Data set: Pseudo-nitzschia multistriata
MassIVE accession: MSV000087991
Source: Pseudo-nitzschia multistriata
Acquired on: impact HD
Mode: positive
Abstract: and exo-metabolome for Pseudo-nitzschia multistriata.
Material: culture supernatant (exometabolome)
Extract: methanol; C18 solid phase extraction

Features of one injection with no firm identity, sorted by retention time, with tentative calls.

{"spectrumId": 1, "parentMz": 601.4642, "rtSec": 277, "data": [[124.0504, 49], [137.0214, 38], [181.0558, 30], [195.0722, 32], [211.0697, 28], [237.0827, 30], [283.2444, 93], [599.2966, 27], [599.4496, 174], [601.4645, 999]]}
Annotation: Small ions: 124.0504 C5H6N3O+.

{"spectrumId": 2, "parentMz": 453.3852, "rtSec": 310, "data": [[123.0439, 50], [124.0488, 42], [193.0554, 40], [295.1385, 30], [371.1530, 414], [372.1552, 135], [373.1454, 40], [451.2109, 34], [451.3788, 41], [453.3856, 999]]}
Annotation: Small ions: 123.0439 C7H7O2+.

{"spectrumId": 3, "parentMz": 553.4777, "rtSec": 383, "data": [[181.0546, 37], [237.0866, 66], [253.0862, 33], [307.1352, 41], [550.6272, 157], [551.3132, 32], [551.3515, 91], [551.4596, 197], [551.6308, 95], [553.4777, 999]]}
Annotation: Unknown.
